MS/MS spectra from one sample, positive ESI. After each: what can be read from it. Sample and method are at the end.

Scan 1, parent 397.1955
'397.1996','100' (C22H30NaO5+ (precursor));'209.0795','13' (C9H14NaO4+);'237.1143','10';'329.2074','9';'119.0833','8';'311.1972','6';'179.0679','5' (C8H12NaO3+);'197.0788','5' (C8H14NaO4+);'270.2047','5';'109.1004','4';'331.2128','4';'133.1020','4' (C10H13+)
Result: Best ion formula, uncertain: C22H30NaO5+. This scan alone may not settle the call. Estimated probability 0.66. RT 383 s.

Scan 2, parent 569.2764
'569.2764','100' (C33H37N4O5+ (precursor));'551.2695','23' (C33H35N4O4+ (loss of H2O));'552.2689','15';'567.2549','12';'237.1089','11';'397.2029','9';'123.0436','9';'137.0596','8';'295.1504','8' (C23H19+);'521.2633','8' (C32H33N4O3+ (loss of CH4O2));'235.1354','7' (C14H19O3+);'197.0769','7';'318.2420','7';'209.0792','7';'195.0985','6' (C6H15N2O5+);'311.1501','6';'309.1670','6' (C24H21+);'541.2849','6' (C32H37N4O4+ (loss of CO));'367.1843','6' (C25H23N2O+);'495.2711','6' (C32H35N2O3+ (loss of CH2N2O2));'253.1044','6' (C20H13+);'567.3571','5'
Result: Ion C33H37N4O5+, likely [M+H]+ of C33H36N4O5; structure open. This scan alone may not settle the call. Estimated probability 0.73. RT 388 s.
Chance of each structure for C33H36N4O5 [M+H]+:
C=CC1C2=Cc3[nH]c(c(CCC(=O)O)c3C)C=c3[nH]c(c(C)c3CCC(=O)O)=Cc3[nH]c(c(=CO)c3C)=CC(=C1C)N2, p=0.15
C=Cc1c2[nH]c(c1C)C=C1NC(Cc3[nH]c(c(CCC(=O)O)c3C)C=c3[nH]c(c(C)c3CCC(=O)O)=C2)C(C)=C1C=O, p=0.12
C=Cc1c2[nH]c(c1C)C=c1[nH]c(c(CCC(=O)O)c1C)=Cc1[nH]c(c(C)c1CCC(=O)O)C=c1[nH]c(c(C)c1CO)=C2, p=0.03
something else, p=0.70

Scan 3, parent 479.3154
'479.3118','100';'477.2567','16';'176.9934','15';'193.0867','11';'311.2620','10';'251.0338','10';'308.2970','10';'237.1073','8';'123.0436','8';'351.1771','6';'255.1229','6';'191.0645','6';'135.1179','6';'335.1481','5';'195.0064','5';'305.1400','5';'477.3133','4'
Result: Best ion formula, uncertain: C29H44NaO4+. This ion alone may not settle the call. RT 391 s.

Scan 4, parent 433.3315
'397.3121','100' (C27H41O2+ (loss of 2 H2O));'398.3158','34';'415.3209','18' (C27H43O3+ (loss of H2O));'255.2120','18' (C19H27+);'227.1811','17' (C17H23+);'215.1781','15';'159.1158','10';'147.1182','10' (C11H15+);'303.2294','10';'161.1329','9' (C12H17+);'135.1193','9' (C10H15+);'379.3009','8' (C27H39O+ (loss of 3 H2O));'213.1657','7' (C16H21+);'241.1946','7' (C18H25+);'145.1012','7' (C11H13+);'199.1481','7' (C15H19+);'185.1331','6' (C14H17+);'91.0555','6' (C7H7+);'301.2138','6';'399.3135','6';'133.0984','5';'161.0950','5'
Result: Likely trihydroxycholestanoic acid, CC(CCCC(C)C1CCC2C3C(O)CC4CC(O)CCC4(C)C3CC(O)C12C)C(=O)O or a close isomer (C27H46O5, [M+H-H2O]+). Likely class: Steroids and steroid derivatives. Estimated probability 0.83. RT 394 s.
Chance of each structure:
trihydroxycholestanoic acid, CC(CCCC(C)C1CCC2C3C(O)CC4CC(O)CCC4(C)C3CC(O)C12C)C(=O)O as [M+H-H2O]+, p=0.13
3beta,7alpha-Dihydroxy-5-cholestenoate, CC(CCCC(C)C1CCC2C3C(O)C=C4CC(O)CCC4(C)C3CCC12C)C(=O)O as [M+H]+, p=0.04
3beta,4beta-dihydroxycholest-5-en-26-oate, CC(CCCC(C)C1CCC2C3CC=C4C(O)C(O)CCC4(C)C3CCC12C)C(=O)O as [M+H]+, p=0.04
something else, p=0.79

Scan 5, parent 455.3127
'455.3140','100' (C27H44NaO4+ (precursor));'155.0110','82';'187.1485','60';'233.1540','55';'201.1650','55';'177.1648','52' (C13H21+);'98.9851','36';'145.1017','33' (C11H13+);'173.1329','32';'159.1178','31' (C12H15+);'175.1479','30';'247.1691','28';'161.1336','28' (C12H17+);'121.1025','28' (C9H13+);'203.1810','21' (C15H23+);'119.0862','21' (C9H11+);'95.0867','19' (C7H11+);'109.1010','14';'185.1358','14' (C14H17+);'423.3213','14';'149.1339','13' (C11H17+);'133.1021','13' (C10H13+)
Result: Best ion formula, uncertain: C27H44NaO4+. This scan alone may not settle the call. Estimated probability 0.66. RT 396 s.
Chance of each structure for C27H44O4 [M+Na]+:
Calcitetrol, C=C1C(=CC=C2CCCC3(C)C2CCC3C(C)CCC(O)C(C)(C)O)CC(O)CC1O, p=0.14
something else, p=0.86

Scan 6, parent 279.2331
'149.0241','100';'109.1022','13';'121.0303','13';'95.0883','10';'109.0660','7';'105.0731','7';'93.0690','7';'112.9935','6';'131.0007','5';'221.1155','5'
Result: Ion C18H31O2+, likely [M+H]+ of C18H30O2; structure open. Much of the strong signal is not assigned to this ion. RT 414 s.

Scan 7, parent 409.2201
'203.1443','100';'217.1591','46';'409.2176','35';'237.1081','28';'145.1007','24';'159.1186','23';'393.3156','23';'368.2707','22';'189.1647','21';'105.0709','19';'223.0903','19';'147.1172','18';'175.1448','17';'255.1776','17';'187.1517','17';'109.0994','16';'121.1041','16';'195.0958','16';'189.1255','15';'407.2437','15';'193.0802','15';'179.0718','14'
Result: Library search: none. Formula: undetermined. By mass alone: 159.1186 C12H15+, 105.0709 C8H9+. RT 444 s.

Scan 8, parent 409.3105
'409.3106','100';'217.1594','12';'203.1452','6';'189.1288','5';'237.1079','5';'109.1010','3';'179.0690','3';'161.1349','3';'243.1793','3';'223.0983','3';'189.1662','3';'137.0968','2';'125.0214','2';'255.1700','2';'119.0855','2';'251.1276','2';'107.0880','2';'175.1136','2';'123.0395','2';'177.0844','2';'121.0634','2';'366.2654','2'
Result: Best ion formula, uncertain: C28H41O2+. This scan alone may not settle the call. RT 460 s.

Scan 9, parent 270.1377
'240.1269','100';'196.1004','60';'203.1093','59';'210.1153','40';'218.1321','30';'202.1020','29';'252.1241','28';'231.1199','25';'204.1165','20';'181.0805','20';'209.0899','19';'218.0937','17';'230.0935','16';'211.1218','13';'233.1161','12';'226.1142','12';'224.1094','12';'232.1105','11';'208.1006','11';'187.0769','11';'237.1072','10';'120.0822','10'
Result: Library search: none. Formula: undetermined. Mass differences fit CH2O to 240.1269, C2H4O2 to 210.1153. By mass alone: 120.0822 C8H10N+. RT 474 s.

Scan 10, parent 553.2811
'553.2833','100' (C30H42NaO8+ (precursor));'535.2728','39' (C30H40NaO7+ (loss of H2O));'551.2677','22';'536.2776','18';'237.1108','8';'123.0427','6';'525.2858','6' (C29H42NaO7+ (loss of CO));'462.2389','5';'181.0844','5' (C8H14NaO3+);'209.0804','4';'526.2880','4';'537.2783','4';'523.2701','4' (C29H40NaO7+ (loss of CH2O));'524.2745','3';'295.1537','3';'463.2523','3';'195.1013','3';'251.1257','3' (C12H20NaO4+);'524.2377','3';'478.2633','3';'497.2937','3';'119.0865','3' (C9H11+)
Result: Best ion formula, uncertain: C30H42NaO8+. This scan alone may not settle the call. Estimated probability 0.76. RT 476 s.

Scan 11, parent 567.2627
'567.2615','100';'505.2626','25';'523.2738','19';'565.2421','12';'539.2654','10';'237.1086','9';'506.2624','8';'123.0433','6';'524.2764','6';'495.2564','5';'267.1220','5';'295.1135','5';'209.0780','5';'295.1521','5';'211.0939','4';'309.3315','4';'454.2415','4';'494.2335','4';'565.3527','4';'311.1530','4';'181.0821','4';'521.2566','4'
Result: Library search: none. Formula: undetermined. Mass differences fit CO2 to 523.2738, CH2O2 to 521.2566. RT 508 s.

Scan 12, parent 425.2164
'237.1105','100';'123.0422','37';'295.1505','36';'179.0687','33' (C8H12NaO3+);'195.0985','28';'425.2106','24';'177.0905','21';'193.0849','21' (C9H14NaO3+);'423.2373','19';'209.0786','19' (C9H14NaO4+);'235.1309','18' (C12H20NaO3+);'181.0832','16' (C8H14NaO3+);'223.0965','16';'293.1382','15' (C14H22NaO5+);'365.1893','15';'239.0884','13' (C10H16NaO5+);'277.1466','12';'121.0634','12' (C6H10NaO+);'165.0529','11' (C7H10NaO3+);'335.1844','11';'267.1183','11';'365.1635','11' (C17H26NaO7+ (loss of C3H8O))
Result: Ion C20H34NaO8+, likely [M+Na]+ of C20H34O8; structure open. Estimated probability 0.88. RT 533 s.

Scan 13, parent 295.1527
'237.1091','100';'179.0692','100' (C8H12NaO3+);'195.1015','22';'235.0967','22' (C11H16NaO4+ (loss of C3H8O));'295.1534','20' (C14H24NaO5+ (precursor));'293.1420','19';'123.0426','16';'180.0707','14';'293.1720','9';'196.1025','7';'233.1182','7';'119.0889','7';'235.1351','7' (C14H19O3+ (loss of H5NaO2));'158.9636','6';'238.1148','6';'123.0817','6' (C8H11O+);'161.0978','5' (C11H13O+)
Result: Best ion formula, uncertain: C14H24NaO5+. Estimated probability 0.80. RT 547 s.
Chance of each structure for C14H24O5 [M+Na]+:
1,2-bis[(4S)-2,2-dimethyl-1,3-dioxolan-4-yl]but-3-en-2-ol, C=CC(O)(CC1COC(C)(C)O1)C1COC(C)(C)O1, p=0.16
something else, p=0.84

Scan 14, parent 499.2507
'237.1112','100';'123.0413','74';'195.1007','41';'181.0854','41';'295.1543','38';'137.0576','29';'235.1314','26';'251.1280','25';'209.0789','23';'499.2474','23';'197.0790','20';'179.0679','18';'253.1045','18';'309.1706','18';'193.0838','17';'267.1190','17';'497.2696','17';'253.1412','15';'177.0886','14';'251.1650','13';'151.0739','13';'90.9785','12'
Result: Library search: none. Tentative formulas, best first: C23H40NaO10+ (score 0.08, explains 96%). RT 561 s.

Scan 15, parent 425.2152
'237.1098','100';'123.0433','58';'295.1519','42' (C14H24NaO5+);'195.1018','42';'179.0704','29';'209.0792','28' (C9H14NaO4+);'193.0865','27';'235.1330','26';'223.0953','24' (C10H16NaO4+);'293.1379','20' (C14H22NaO5+);'425.2098','19';'423.2376','19';'151.0746','19' (C7H12NaO2+);'184.8910','19';'181.0813','17';'121.0641','17';'251.1266','16' (C12H20NaO4+);'235.0934','15';'137.0578','14' (C6H10NaO2+);'238.1129','13';'177.0888','13' (C9H14NaO2+);'253.1382','13'
Result: Ion C20H34NaO8+, likely [M+Na]+ of C20H34O8; structure open. Estimated probability 0.89. RT 563 s.

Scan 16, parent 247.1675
'124.0882','100' (C6H10N3+);'148.0878','27' (C8H10N3+ (loss of C4H9N3));'107.0608','10' (C6H7N2+);'165.1132','7' (C8H13N4+ (loss of C4H6N2));'125.0901','7'
Result: Best ion formula, uncertain: C12H19N6+. Estimated probability 0.74. RT 617 s.

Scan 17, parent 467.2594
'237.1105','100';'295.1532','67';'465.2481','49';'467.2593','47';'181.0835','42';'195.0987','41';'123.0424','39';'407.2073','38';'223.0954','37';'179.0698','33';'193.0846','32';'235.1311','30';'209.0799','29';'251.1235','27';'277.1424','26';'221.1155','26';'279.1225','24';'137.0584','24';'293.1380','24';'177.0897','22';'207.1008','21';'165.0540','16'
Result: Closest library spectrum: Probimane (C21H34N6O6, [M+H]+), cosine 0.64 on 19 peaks; too weak to name it. Formula: undetermined. RT 624 s.

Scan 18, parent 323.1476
'323.1465','100' (C15H24NaO6+ (precursor));'265.1068','59';'235.1314','42' (C12H20NaO3+ (loss of C3H4O3));'267.1209','41' (C12H20NaO5+ (loss of C3H4O));'237.1102','26';'179.0694','23' (C8H12NaO3+);'321.2041','21';'123.0424','19';'177.0901','18' (C9H14NaO2+);'193.0836','16' (C9H14NaO3+);'219.0991','15' (C11H16NaO3+);'277.1431','15' (C14H22NaO4+ (loss of CH2O2));'209.0762','14';'263.1606','11';'184.8910','11';'266.1124','9';'121.0618','9' (C6H10NaO+);'321.1648','8';'268.1289','8';'236.1340','8';'192.0779','8';'223.0941','7' (C10H16NaO4+)
Result: Ion C15H24NaO6+, likely [M+Na]+ of C15H24O6; structure open. This scan alone may not settle the call. Estimated probability 0.82. RT 630 s.

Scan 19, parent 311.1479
'251.1259','100' (C12H20NaO4+ (loss of C2H4O2));'237.1093','44';'181.0839','44' (C8H14NaO3+);'309.1653','31';'311.1483','30' (C14H24NaO6+ (precursor));'179.0694','30' (C8H12NaO3+);'123.0431','29';'309.1326','27';'193.0847','24' (C9H14NaO3+);'253.1409','20' (C12H22NaO4+ (loss of C2H2O2));'252.1309','13';'251.0906','11' (C11H16NaO5+ (loss of C3H8O));'291.1549','11';'195.1015','8';'197.0790','8' (C8H14NaO4+);'221.1166','8' (C11H18NaO3+ (loss of C3H6O3));'235.0935','8' (C11H16NaO4+ (loss of C3H8O2));'169.0486','7' (C6H10NaO4+);'191.0681','6' (C9H12NaO3+);'194.0948','6';'138.0651','6';'123.0806','6'
Result: Best ion formula, uncertain: C14H24NaO6+. This spectrum alone may not be enough to confirm it. Estimated probability 0.64. RT 640 s.

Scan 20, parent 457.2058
'123.0431','100';'237.1117','65';'267.1211','50' (C12H20NaO5+);'137.0590','46' (C6H10NaO2+);'181.0839','40' (C8H14NaO3+);'193.0848','38' (C9H14NaO3+);'209.0793','36' (C9H14NaO4+);'197.0788','30' (C8H14NaO4+);'295.1551','29';'183.0652','28';'255.1207','26' (C11H20NaO5+);'455.2181','25';'195.1049','25' (C11H15O3+);'179.0701','25';'269.1353','22' (C12H22NaO5+);'211.0922','21';'251.1245','21';'325.1626','20' (C15H26NaO6+);'311.1462','19' (C14H24NaO6+);'323.1467','17' (C15H24NaO6+);'165.0527','16' (C7H10NaO3+);'177.0879','15'
Result: Ion C20H34NaO10+, likely [M+Na]+ of C20H34O10; structure open. Estimated probability 0.83. RT 649 s.

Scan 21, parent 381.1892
'209.0798','100' (C9H14NaO4+);'381.1888','67' (C18H30NaO7+ (precursor));'237.1092','64';'195.1010','39' (C9H16NaO3+);'223.0951','38' (C10H16NaO4+);'179.0688','37' (C8H12NaO3+);'123.0436','36';'321.1304','29' (C15H22NaO6+ (loss of C3H8O));'251.1269','29' (C12H20NaO4+);'295.1538','28';'179.1037','28';'193.0840','24' (C9H14NaO3+);'323.1435','23';'379.1732','21';'177.0887','20' (C9H14NaO2+);'181.0854','19' (C8H14NaO3+);'121.0639','17' (C6H10NaO+);'293.1720','17' (C15H26NaO4+ (loss of C3H4O3));'137.0578','17' (C6H10NaO2+);'307.1537','16';'175.0333','15';'163.0728','14' (C8H12NaO2+)
Result: Ion C18H30NaO7+, likely [M+Na]+ of C18H30O7; structure open. This scan alone may not settle the call. Estimated probability 0.90. RT 653 s.

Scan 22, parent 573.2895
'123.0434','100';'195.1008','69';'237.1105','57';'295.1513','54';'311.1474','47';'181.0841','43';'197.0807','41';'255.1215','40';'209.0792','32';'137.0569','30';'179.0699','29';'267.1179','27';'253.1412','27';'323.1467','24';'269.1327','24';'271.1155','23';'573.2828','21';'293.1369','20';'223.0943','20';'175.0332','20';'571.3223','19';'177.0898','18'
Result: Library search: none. Tentative formulas, best first: C26H46NaO12+ (score 0.08, explains 93%). RT 665 s.

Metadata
Organism or sample type: Ceratotherium simum simum
Instrument: maXis
Study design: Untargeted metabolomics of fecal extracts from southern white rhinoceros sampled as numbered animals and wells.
Material: feces
Method: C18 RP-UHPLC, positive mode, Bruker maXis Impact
Extract: methanol
Dataset: SD Zoo - TheWilds - Maxis
